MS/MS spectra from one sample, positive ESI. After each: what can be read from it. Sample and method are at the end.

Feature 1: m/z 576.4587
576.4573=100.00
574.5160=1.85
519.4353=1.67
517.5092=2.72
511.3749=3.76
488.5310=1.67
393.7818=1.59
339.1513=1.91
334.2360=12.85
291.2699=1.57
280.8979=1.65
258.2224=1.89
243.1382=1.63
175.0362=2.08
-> The ion is C33H63NNaO5+. A better scan would help confirm this. RT 609 s.

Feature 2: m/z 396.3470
396.3460=96.04 = C24H46NO3+ (precursor)
379.3399=7.54
378.3375=30.93 = C24H44NO2+ loss of H2O
360.3259=5.27 = C24H42NO+ loss of 2 H2O
318.3138=12.41 = C22H40N+ loss of C2H6O3
268.2979=13.38
161.1349=8.98
147.1144=7.92
141.0724=12.37
140.0700=100.00 = C7H10NO2+
128.0707=20.03 = C6H10NO2+
115.9640=9.69
110.0590=5.53 = C6H8NO+
98.0595=9.26 = C5H8NO+
-> The ion is C24H46NO3+. A better scan would help confirm this. RT 540 s.

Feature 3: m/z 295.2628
245.2259=31.27 = C18H29+ loss of CH6O2
175.1492=30.37
161.1319=43.02 = C12H17+
147.1172=46.02 = C11H15+
135.1157=43.68 = C10H15+
133.1012=100.00 = C10H13+
123.1195=33.59
119.0849=43.58 = C9H11+
109.1009=75.59 = C8H13+
107.0836=40.41
105.0694=78.66 = C8H9+
95.0839=98.93
93.0693=36.82 = C7H9+
91.0533=41.53 = C7H7+
-> Likely formula C19H34O2 ([M+H]+, ion C19H35O2+). Class: Fatty Acyls. RT 532 s.

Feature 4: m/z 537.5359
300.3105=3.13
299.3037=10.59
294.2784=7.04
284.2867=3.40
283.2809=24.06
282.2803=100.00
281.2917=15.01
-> The ion is C34H69N2O2+. A better scan would help confirm this. RT 669 s.

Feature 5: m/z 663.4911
663.4913=100.00 = C36H68N2NaO7+ (precursor)
646.4827=2.19
645.4803=4.10 = C36H66N2NaO6+ loss of H2O
595.5114=2.11
594.5092=4.50 = C36H68NO5+ loss of NNaO2
577.4633=6.73
576.4597=12.33
558.4525=1.60 = C35H60NO4+
530.4503=1.02
422.2773=2.47
421.2675=14.16 = C21H38N2NaO5+
403.2564=1.10 = C21H36N2NaO4+
334.2351=2.91 = C18H33NNaO3+
128.0329=1.66
-> Tentatively Topostin D (D640), CCCCCCCCCCCCCC(CC(=O)NCC(=O)NC(CO)C(=O)O)OC(=O)CCCCCCCCCCCC(C)C or a related isomer (C36H68N2O7, [M+Na]+). Class: Carboxylic acids and derivatives. RT 587 s.
Structure candidates for C36H68N2O7 [M+Na]+, most likely first: CC(C)CCCCCCCCCCCC(=O)OC(CCCCCCCCCCC(C)C)CC(=O)NCC(=O)NC(CO)C(=O)O: 0.30; Topostin D (D640), CCCCCCCCCCCCCC(CC(=O)NCC(=O)NC(CO)C(=O)O)OC(=O)CCCCCCCCCCCC(C)C: 0.11; NAGlySer 15:0/16:0, CCCCCCCCCCCCCCC(=O)OC(CCCCCCCC)CCCCCCC(=O)NCC(=O)NC(CO)C(=O)O: 0.04; CC(C)CCCCCCCCCCCC(CC(=O)NCC(=O)NC(CO)C(=O)O)OC(=O)CCCCCCCCCCC(C)C (in silico): 0.03; none of these: 0.52

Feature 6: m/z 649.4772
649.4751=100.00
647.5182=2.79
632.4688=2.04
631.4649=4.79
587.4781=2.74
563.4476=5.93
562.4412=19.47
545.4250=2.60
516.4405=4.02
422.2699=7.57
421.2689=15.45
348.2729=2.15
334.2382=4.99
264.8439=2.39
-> The ion is C35H66N2NaO7+. A better scan would help confirm this. RT 579 s.

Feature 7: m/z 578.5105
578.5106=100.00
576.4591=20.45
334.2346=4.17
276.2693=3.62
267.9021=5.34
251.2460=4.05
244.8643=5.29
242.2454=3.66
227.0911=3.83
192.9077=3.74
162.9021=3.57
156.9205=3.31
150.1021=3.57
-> The ion is C34H69NNaO4+. This ion alone may not settle the call. RT 606 s.

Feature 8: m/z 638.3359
622.3136=19.69
621.3075=49.71 = C33H51O7P2+ loss of NH3
565.2490=37.40 = C29H43O7P2+ loss of C4H11N
510.1873=34.28
509.1826=100.00 = C25H35O7P2+
454.1262=13.42
453.1256=41.50
335.1768=41.50 = C19H28O3P+
279.1135=54.39 = C15H20O3P+
272.2078=12.62
271.2043=25.32 = C19H27O+
241.1966=12.66
223.0523=41.53 = C11H12O3P+
215.1424=17.32 = C15H19O+
-> [M+NH4]+ of C33H50O7P2; best candidate, uncertain: CC(C)(C)c1ccc(OP2OCC3(CO2)COP(=O)(Oc2ccc(C(C)(C)C)cc2C(C)(C)C)OC3)c(C(C)(C)C)c1. RT 545 s.
Structure candidates for C33H50O7P2 [M+NH4]+, most likely first: CC(C)(C)c1ccc(OP2OCC3(CO2)COP(=O)(Oc2ccc(C(C)(C)C)cc2C(C)(C)C)OC3)c(C(C)(C)C)c1: 0.52; none of these: 0.48

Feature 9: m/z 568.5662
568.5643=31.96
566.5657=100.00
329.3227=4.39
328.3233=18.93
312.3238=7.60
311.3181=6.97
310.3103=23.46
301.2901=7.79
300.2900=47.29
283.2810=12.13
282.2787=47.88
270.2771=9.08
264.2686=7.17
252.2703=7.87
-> The ion is C36H74NO3+. A better scan would help confirm this. RT 607 s.

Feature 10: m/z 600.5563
600.5608=15.84 = C36H74NO5+ (precursor)
583.5508=42.99
582.5430=100.00 = C36H72NO4+ loss of H2O
564.5363=30.96 = C36H70NO3+ loss of 2 H2O
534.5275=14.50
328.3250=26.46
311.3162=29.69
310.3105=95.31 = C20H40NO+
300.2892=36.96 = C18H38NO2+
292.3010=74.61
282.2783=71.00 = C18H36NO+
280.2972=19.98
270.2848=14.58
264.2669=41.85 = C18H34N+
-> Likely formula C36H73NO5 ([M+H]+, ion C36H74NO5+). Class: Sphingolipids. RT 621 s.

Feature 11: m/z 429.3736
304.9182=6.68
193.9853=7.74
188.0139=10.32
178.9794=6.16
176.1070=7.04
174.1305=7.04
166.0907=9.15
165.0905=100.00 = C10H13O2+
160.9940=6.16
138.1722=6.16
138.0987=8.27
137.0959=8.86 = C9H13O+
123.9656=8.39
121.1042=6.34
-> Likely formula C29H48O2 ([M+H]+, ion C29H49O2+). A better scan would help confirm this. RT 528 s.
Structure candidates for C29H48O2 [M+H]+, most likely first: Cc1c(C)c2c(c(C)c1O)CCC(C)(C=CCC(C)CCCC(C)CCCC(C)C)O2: 0.15; Cc1c(C)c2c(c(C)c1O)CCC(C)(CCCC(C)CCCC(C)CCC1CC1C)O2: 0.04; C=C(C)C(CCC(C)CCCC(C)C)CCC1(C)CCc2c(C)c(O)c(C)c(C)c2O1: 0.04; CCCCCCCCCCCCCC=CCC1(C)CCc2c(C)c(O)c(C)c(C)c2O1: 0.03; none of these: 0.74

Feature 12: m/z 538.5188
538.5168=38.87 = C34H68NO3+ (precursor)
299.2772=14.39
298.2749=84.47 = C18H36NO2+
284.2923=47.90
282.2744=15.97
281.2683=15.94
280.2633=100.00 = C18H34NO+
271.2625=45.17 = C17H35O2+
263.2566=9.73
262.2528=12.16 = C18H32N+
256.2730=7.81
250.2524=13.79 = C17H32N+
237.2139=7.53
142.0254=9.62
-> Probably Cer 34:1;O2, C34H67NO3, as [M+H]+. RT 550 s.

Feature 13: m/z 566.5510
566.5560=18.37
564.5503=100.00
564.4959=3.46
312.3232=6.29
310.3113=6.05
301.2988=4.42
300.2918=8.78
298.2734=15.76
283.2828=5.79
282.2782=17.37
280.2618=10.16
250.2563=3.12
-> Ion formula probably C36H72NO3+. A better scan would help confirm this. RT 581 s.

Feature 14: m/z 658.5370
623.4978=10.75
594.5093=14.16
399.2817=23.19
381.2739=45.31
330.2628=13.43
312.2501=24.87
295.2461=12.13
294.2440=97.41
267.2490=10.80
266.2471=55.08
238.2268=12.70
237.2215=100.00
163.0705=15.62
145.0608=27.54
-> Likely formula C36H68N2O7 ([M+NH4]+, ion C36H72N3O7+). RT 590 s.

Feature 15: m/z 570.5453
570.5452=9.16 = C35H72NO4+ (precursor)
553.5406=40.38
552.5352=100.00 = C35H70NO3+ loss of H2O
535.5272=11.49
534.5253=40.84 = C35H68NO2+ loss of 2 H2O
326.3029=13.99
302.3069=19.10
298.3083=11.03
285.2988=19.09
284.2951=90.62 = C18H38NO+
268.2636=14.44 = C17H34NO+
266.2843=56.35 = C18H36N+
254.2833=16.66 = C17H36N+
109.1012=8.19 = C8H13+
-> A weak lead: Cer 35:0;O3, C35H71NO4, [M+H]+. RT 616 s.

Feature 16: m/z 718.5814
557.5294=14.48 = C38H69O2+
556.5302=46.04 = C34H70NO4+
540.5291=8.19
539.5232=41.19
538.5198=100.00 = C34H68NO3+
521.5143=8.44
520.5108=24.91
302.3063=7.10 = C18H40NO2+
300.2871=7.46
285.3011=5.39
284.2948=31.42 = C18H38NO+
272.2571=4.99 = C16H34NO2+
266.2861=12.05
254.2497=10.57
-> Probably HexCer 34:0;O3, C40H79NO9, as [M+H]+. RT 560 s.

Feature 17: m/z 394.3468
394.3474=100.00 = C28H44N+ (precursor)
356.2563=0.69
324.2617=1.47
323.2569=5.08
322.2521=7.18 = C23H32N+ (*C(C)(C)c1ccc(Nc2ccc(C(C)(C)CC(C)(C)C)cc2)cc1)
282.2237=0.82
268.1825=2.39
253.1570=0.93
251.1648=0.61
210.1245=0.55
135.1010=1.07
134.0966=16.32 = C9H12N+
133.0874=0.80
-> [M+H]+ of C28H43N, probably DODPA, CC(C)(C)CC(C)(C)c1ccc(Nc2ccc(C(C)(C)CC(C)(C)C)cc2)cc1. Class: Benzene and substituted derivatives. A better scan would help confirm this. RT 581 s.
Structure candidates for C28H43N [M+H]+, most likely first: DODPA, CC(C)(C)CC(C)(C)c1ccc(Nc2ccc(C(C)(C)CC(C)(C)C)cc2)cc1: 0.72; CCC(C)CC(C)(C)c1ccc(Nc2ccc(C(C)(C)CC(C)(C)C)cc2)cc1: 0.05; none of these: 0.23

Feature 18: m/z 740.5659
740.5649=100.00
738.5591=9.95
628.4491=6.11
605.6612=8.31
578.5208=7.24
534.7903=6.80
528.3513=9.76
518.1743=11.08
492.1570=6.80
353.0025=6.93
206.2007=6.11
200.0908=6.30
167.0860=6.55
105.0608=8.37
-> Ion formula probably C40H79NNaO9+. A better scan would help confirm this. RT 563 s.

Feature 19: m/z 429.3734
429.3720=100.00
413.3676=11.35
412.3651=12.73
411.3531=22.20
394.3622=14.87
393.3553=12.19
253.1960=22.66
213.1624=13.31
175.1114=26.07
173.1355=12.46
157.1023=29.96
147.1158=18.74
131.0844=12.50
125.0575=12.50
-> Ion formula probably C29H49O2+. A better scan would help confirm this. RT 555 s.

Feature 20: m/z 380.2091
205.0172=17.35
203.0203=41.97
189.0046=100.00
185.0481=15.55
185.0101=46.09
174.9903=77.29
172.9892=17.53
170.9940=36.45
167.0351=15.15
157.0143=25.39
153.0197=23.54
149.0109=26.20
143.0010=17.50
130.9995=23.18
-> Reads as metal adduct ion. RT 502 s.

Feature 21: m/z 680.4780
664.4601=23.45
663.4556=51.17 = C42H64O4P+ loss of NH3
609.3936=5.34
608.3930=28.86
607.3917=58.74 = C38H56O4P+ loss of C4H11N
553.3278=6.22
552.3325=26.78
551.3282=100.00 = C34H48O4P+
497.2783=7.68 = C30H42O4P+
496.2697=29.15
495.2660=94.48 = C30H40O4P+
440.2098=7.65
439.2030=35.67 = C26H32O4P+
383.1434=5.76
-> [M+NH4]+ of C42H63O4P, probably Tris(2,4-di-tert-butylphenyl)phosphate, CC(C)(C)c1ccc(OP(=O)(Oc2ccc(C(C)(C)C)cc2C(C)(C)C)Oc2ccc(C(C)(C)C)cc2C(C)(C)C)c(C(C)(C)C)c1. Class: Organic phosphoric acids and derivatives. RT 645 s.
Structure candidates for C42H63O4P [M+NH4]+, most likely first: Tris(2,4-di-tert-butylphenyl)phosphate, CC(C)(C)c1ccc(OP(=O)(Oc2ccc(C(C)(C)C)cc2C(C)(C)C)Oc2ccc(C(C)(C)C)cc2C(C)(C)C)c(C(C)(C)C)c1: 0.84; none of these: 0.16

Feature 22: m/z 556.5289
539.5256=28.61
538.5176=100.00 = C34H68NO3+ loss of H2O
521.5106=13.33
520.5097=24.08 = C34H66NO2+ loss of 2 H2O
295.2806=7.50
288.2937=11.40
271.2813=12.02
270.2789=56.79 = C17H36NO+
268.2668=14.47
265.2724=13.62
264.2661=16.06
253.2700=11.76
252.2676=59.77 = C17H34N+
240.2737=7.92
-> Likely formula C34H69NO4 ([M+H]+, ion C34H70NO4+). A better scan would help confirm this. RT 594 s.

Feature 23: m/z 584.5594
567.5455=15.08
566.5473=100.00 = C36H72NO3+ loss of H2O
549.5452=13.21
548.5398=41.55 = C36H70NO2+ loss of 2 H2O
318.2996=42.14 = C18H40NO3+
301.2932=15.66
300.2893=65.48 = C18H38NO2+
298.3077=12.47
284.2944=22.53 = C18H38NO+
283.2815=27.54
282.2802=61.33 = C18H36NO+
265.2654=23.28
264.2661=66.65
252.2706=27.12
-> Likely formula C36H73NO4 ([M+H]+, ion C36H74NO4+). RT 639 s.

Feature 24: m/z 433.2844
433.2849=64.84 = C28H37N2O2+ (precursor)
431.2558=12.61
416.2617=29.32
377.2202=45.53 = C24H29N2O2+ loss of C4H8
376.2126=26.27 = C24H28N2O2+•
375.2073=51.32 = C24H27N2O2+ loss of C4H10
373.2289=16.33
361.1902=13.98 = C23H25N2O2+ loss of C5H12
231.1490=44.48 = C14H19N2O+
216.1381=100.00 = C14H18NO+
202.1195=13.35
188.1051=37.26
151.0761=19.19
140.9836=12.67
-> [M+H]+ of C28H36N2O2; best candidate, uncertain: CCOc1ccc2c(c1)C(C)=CC(C)(C)N2c1cc(OCC)cc2c1NC(C)(C)C=C2C. A better scan would help confirm this. RT 517 s.
Structure candidates for C28H36N2O2 [M+H]+, most likely first: CCOc1ccc2c(c1)C(C)=CC(C)(C)N2c1cc(OCC)cc2c1NC(C)(C)C=C2C: 0.64; none of these: 0.36

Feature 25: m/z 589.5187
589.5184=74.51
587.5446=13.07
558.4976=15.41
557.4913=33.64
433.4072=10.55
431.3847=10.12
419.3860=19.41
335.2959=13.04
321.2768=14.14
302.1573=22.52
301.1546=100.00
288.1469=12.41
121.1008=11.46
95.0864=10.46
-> Ion formula probably C38H69O4+. RT 533 s.

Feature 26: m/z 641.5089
399.2844=22.03 = C21H39N2O5+
382.2777=6.27
381.2760=24.63 = C21H37N2O4+
312.2517=11.65 = C18H34NO3+
295.2430=6.84
294.2416=49.58 = C18H32NO2+
267.2519=10.38
266.2472=47.51 = C17H32NO+
251.2372=7.73 = C17H31O+
238.2241=17.83
237.2213=100.00 = C16H29O+
219.2102=7.69 = C16H27+
163.0703=14.67 = C5H11N2O4+
145.0607=43.46 = C5H9N2O3+
-> Likely formula C36H68N2O7 ([M+H]+, ion C36H69N2O7+). Class: Carboxylic acids and derivatives. RT 589 s.
Structure candidates for C36H68N2O7 [M+H]+, most likely first: Topostin D (D640), CCCCCCCCCCCCCC(CC(=O)NCC(=O)NC(CO)C(=O)O)OC(=O)CCCCCCCCCCCC(C)C: 0.21; CC(C)CCCCCCCCCCCC(=O)OC(CCCCCCCCCCC(C)C)CC(=O)NCC(=O)NC(CO)C(=O)O: 0.20; NAGlySer 15:0/16:0, CCCCCCCCCCCCCCC(=O)OC(CCCCCCCC)CCCCCCC(=O)NCC(=O)NC(CO)C(=O)O: 0.13; none of these: 0.46

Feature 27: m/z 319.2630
185.1329=45.00
161.1332=58.45 = C12H17+
147.1158=52.05 = C11H15+
143.0841=45.70
133.1006=90.04 = C10H13+
131.0853=79.98 = C10H11+
129.0690=51.56 = C10H9+
121.1002=42.92 = C9H13+
119.0851=100.00 = C9H11+
117.0704=51.07 = C9H9+
107.0858=69.92 = C8H11+
105.0688=76.37 = C8H9+
93.0692=52.69 = C7H9+
91.0545=57.37 = C7H7+
-> A weak lead: FA 20:4 methyl ester, C21H34O2, [M+H]+. RT 522 s.

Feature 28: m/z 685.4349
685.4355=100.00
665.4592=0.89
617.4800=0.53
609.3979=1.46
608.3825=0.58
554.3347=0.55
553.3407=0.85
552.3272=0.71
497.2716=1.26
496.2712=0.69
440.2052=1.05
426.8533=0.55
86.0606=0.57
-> Ion formula probably C42H63NaO4P+. This ion alone may not settle the call. RT 646 s.

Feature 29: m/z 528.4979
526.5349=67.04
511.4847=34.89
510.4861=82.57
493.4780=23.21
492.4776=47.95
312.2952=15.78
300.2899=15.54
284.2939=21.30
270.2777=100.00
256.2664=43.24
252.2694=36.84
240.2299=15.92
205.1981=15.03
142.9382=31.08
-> Ion formula probably C32H66NO4+. A better scan would help confirm this. RT 574 s.

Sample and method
Source: Mus musculus
MS platform: impact
Extract: methanol-water (1:1)
Health: healthy
Method: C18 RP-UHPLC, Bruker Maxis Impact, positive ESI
Material: caecum tissue
Title: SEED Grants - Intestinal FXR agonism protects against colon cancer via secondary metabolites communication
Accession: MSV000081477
